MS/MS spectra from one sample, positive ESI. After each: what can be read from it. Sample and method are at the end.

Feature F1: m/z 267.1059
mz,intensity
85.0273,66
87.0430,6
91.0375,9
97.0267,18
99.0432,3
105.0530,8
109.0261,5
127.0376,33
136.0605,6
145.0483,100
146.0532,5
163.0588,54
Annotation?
Tentative composition C10H19O8+. Estimated probability 0.57. Retention 0.6 min.
Assigned peaks: m/z 85.0273 C4H5O2+ (loss of C6H14O6); m/z 87.0430 C4H7O2+ (loss of C6H12O6); m/z 91.0375 C3H7O3+ (loss of C7H12O5); m/z 105.0530 C4H9O3+ (loss of C6H10O5); m/z 127.0376 C6H7O3+ (loss of C4H12O5); m/z 145.0483 C6H9O4+ (loss of C4H10O4); m/z 163.0588 C6H11O5+ (loss of C4H8O3)

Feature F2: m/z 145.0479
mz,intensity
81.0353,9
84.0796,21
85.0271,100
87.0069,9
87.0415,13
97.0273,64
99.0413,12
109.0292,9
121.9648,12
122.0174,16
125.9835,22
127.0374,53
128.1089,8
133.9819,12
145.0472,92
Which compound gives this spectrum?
Losses from the precursor: H2O to 127.0374, CH2O2 to 99.0413, C2H4O2 to 85.0271. Small ions: 87.0069 C3H3O3+. Retention 0.6 min.

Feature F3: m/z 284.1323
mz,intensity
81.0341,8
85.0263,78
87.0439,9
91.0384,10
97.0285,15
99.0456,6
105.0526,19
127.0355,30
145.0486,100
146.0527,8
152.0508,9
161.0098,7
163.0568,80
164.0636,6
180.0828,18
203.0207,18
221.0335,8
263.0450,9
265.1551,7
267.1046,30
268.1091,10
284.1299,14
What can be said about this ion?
Tentative composition C10H22NO8+. A better scan would help confirm this. Some main peaks are unassigned, so the spectrum may be mixed. Retention 0.6 min.

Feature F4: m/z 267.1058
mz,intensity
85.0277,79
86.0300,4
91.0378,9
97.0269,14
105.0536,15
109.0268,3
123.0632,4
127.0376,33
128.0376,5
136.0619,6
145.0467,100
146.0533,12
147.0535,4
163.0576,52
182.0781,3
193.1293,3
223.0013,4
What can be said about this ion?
Ion formula C10H19O8+; adduct and structure open. A better scan would help confirm this. Some main peaks are unassigned, so the spectrum may be mixed. Retention 0.6 min.

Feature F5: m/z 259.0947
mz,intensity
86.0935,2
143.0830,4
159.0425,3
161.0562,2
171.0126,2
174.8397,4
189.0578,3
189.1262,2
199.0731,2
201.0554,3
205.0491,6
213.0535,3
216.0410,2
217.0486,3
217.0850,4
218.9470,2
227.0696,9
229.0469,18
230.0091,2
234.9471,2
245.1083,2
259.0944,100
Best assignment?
Ion formula C15H15O4+; adduct and structure open. A better scan would help confirm this. Retention 0.6 min.

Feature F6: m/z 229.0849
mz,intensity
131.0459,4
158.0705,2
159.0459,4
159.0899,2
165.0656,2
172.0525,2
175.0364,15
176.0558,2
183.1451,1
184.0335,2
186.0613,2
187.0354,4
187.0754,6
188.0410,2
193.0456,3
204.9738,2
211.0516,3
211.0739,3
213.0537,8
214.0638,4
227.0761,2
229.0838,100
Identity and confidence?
Tentative composition C14H13O3+. Retention 0.6 min.

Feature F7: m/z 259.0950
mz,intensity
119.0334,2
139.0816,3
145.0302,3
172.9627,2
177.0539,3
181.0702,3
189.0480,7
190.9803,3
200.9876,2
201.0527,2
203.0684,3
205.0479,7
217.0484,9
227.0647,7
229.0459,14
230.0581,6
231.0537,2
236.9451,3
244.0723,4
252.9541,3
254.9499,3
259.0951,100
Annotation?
Tentative composition C15H15O4+. Retention 0.6 min.

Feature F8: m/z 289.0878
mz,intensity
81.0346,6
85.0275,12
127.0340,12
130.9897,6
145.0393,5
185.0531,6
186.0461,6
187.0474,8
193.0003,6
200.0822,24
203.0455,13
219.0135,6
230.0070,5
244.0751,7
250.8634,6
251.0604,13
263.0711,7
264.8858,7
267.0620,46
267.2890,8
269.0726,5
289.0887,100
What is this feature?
Ion formula C10H18NaO8+; adduct and structure open. A better scan would help confirm this. Retention 0.7 min.

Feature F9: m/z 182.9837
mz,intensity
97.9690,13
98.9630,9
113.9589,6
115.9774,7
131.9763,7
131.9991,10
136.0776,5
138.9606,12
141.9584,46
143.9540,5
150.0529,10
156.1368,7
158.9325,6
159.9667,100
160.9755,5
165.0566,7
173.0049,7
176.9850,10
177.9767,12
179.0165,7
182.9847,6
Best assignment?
Reads as inorganic or metal-containing ion. Estimated probability 0.80. Retention 0.7 min.

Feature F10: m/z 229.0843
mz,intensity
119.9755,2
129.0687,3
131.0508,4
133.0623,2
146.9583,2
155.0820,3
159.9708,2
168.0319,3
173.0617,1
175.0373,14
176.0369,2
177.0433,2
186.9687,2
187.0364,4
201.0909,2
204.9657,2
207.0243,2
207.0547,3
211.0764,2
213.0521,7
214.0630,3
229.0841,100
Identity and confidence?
Tentative composition C14H13O3+. Retention 0.7 min.

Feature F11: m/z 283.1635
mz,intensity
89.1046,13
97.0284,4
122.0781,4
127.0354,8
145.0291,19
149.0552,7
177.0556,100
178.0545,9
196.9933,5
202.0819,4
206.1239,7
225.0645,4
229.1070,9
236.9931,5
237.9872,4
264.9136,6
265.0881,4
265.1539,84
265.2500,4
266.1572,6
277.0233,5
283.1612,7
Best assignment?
Losses from the precursor: H2O to 265.1539. Candidate ion formulas, none certain: C14H23N2O4+ 0.59. The first would be C14H22N2O4 as [M+H]+. Under C14H23N2O4+: fragment formulas: 265.1539 C14H21N2O3+, 149.0552 C4H9N2O4+, 145.0291 C9H5O2+, 97.0284 C5H5O2+. Retention 0.7 min.

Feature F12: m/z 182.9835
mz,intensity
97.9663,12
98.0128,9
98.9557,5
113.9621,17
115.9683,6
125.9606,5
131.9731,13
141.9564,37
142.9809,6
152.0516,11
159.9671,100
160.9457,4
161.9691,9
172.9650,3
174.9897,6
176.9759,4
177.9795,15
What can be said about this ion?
Reads as inorganic or metal-containing ion. Estimated probability 0.80. Retention 0.7 min.

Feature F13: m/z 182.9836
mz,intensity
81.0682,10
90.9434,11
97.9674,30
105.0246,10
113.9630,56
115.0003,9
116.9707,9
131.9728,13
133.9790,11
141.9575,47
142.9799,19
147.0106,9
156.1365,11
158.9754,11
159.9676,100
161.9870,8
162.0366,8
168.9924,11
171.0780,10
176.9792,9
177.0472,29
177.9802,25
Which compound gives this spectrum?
Reads as inorganic or metal-containing ion. Estimated probability 0.80. Retention 0.7 min.

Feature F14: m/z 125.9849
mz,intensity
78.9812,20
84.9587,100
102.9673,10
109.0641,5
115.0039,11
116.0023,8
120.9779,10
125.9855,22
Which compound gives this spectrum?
Probably not a sample metabolite as such: calcium adduct ion, CaC3H4NO2+. Estimated probability 0.89. Retention 0.7 min.

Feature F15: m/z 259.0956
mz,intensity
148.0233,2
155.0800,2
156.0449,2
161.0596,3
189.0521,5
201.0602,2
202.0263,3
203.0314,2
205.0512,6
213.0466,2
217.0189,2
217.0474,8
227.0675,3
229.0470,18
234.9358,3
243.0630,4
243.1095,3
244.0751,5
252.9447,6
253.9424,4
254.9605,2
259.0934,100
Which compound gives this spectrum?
Losses from the precursor: C3H6 to 217.0474, C4H8 to 203.0314. Retention 0.7 min.

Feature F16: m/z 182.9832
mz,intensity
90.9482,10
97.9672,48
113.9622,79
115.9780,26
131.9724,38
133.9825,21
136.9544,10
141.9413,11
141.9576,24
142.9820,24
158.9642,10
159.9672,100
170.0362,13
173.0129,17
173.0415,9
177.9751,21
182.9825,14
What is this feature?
Reads as inorganic or metal-containing ion. Estimated probability 0.80. Retention 0.8 min.

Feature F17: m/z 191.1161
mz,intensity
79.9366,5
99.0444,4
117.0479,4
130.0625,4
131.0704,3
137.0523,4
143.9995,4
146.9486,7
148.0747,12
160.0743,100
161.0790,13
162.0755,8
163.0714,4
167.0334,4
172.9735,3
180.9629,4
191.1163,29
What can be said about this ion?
Ion C11H15N2O+, likely [M+H]+ of C11H14N2O; structure open. A better scan would help confirm this. Estimated probability 0.90. Retention 0.8 min.
Candidates for C11H14N2O [M+H]+, with the chance of each: N-Methylserotonin, CNCCc1c[nH]c2ccc(O)cc12 (22%); Norpsilocin, CNCCc1c[nH]c2cccc(O)c12 (6%); alline, CN1CCC2(O)c3ccccc3NC12 (4%); not listed (68%)
Assigned peaks: m/z 148.0747 C9H10NO+ (loss of C2H5N); m/z 160.0743 C10H10NO+ (loss of CH5N); m/z 191.1163 C11H15N2O+ (precursor)

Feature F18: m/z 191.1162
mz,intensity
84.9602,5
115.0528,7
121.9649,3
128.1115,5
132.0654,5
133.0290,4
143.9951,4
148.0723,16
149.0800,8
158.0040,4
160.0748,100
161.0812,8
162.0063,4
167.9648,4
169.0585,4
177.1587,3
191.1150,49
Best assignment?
Ion C11H15N2O+, likely [M+H]+ of C11H14N2O; structure open. A better scan would help confirm this. Estimated probability 0.87. Retention 0.8 min.
Candidates for C11H14N2O [M+H]+, with the chance of each: N-Methylserotonin, CNCCc1c[nH]c2ccc(O)cc12 (20%); Norpsilocin, CNCCc1c[nH]c2cccc(O)c12 (6%); alline, CN1CCC2(O)c3ccccc3NC12 (4%); not listed (70%)
Assigned peaks: m/z 115.0528 C9H7+ (loss of C2H8N2O); m/z 160.0748 C10H10NO+ (loss of CH5N)

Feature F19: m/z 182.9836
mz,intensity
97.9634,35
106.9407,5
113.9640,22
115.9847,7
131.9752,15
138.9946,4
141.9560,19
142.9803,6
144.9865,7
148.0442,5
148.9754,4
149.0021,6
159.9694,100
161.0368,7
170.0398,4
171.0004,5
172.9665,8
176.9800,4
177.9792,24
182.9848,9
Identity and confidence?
Reads as inorganic or metal-containing ion. A better scan would help confirm this. Estimated probability 0.78. Retention 0.8 min.

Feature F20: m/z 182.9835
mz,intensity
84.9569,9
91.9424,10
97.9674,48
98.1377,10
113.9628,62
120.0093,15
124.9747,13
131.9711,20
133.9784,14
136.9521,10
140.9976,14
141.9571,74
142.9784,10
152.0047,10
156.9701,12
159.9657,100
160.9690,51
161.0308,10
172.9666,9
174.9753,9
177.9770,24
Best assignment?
Reads as inorganic or metal-containing ion. Estimated probability 0.80. Retention 0.9 min.

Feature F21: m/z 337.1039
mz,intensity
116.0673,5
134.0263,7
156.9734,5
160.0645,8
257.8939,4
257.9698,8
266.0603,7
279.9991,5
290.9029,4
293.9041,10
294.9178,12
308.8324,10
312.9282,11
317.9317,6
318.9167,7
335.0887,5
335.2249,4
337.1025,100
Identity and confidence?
Tentative composition C18H18NaO5+. A better scan would help confirm this. Retention 0.9 min.

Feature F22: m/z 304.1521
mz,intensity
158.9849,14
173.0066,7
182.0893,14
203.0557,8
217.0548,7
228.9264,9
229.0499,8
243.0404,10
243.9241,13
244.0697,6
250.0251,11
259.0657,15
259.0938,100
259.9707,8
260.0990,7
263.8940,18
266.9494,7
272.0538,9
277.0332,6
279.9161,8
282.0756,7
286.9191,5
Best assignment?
Tentative composition C17H22NO4+. A better scan would help confirm this. Estimated probability 0.78. Retention 0.9 min.
Assigned peaks: m/z 259.0938 C15H15O4+ (loss of C2H7N)

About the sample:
Organism: Citrus sinensis
MS platform: maXis 4G
Study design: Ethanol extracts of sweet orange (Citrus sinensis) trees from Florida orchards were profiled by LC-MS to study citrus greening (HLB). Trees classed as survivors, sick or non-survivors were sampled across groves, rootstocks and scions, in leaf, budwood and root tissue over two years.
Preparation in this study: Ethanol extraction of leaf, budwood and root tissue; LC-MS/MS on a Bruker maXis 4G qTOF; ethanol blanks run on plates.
Sample: disease rating: 3; setting: orchard grove; strain: Temple scion; genotype: rootstock Cleopatra Mandarin; material: Roots; extract: ethanol
Dataset: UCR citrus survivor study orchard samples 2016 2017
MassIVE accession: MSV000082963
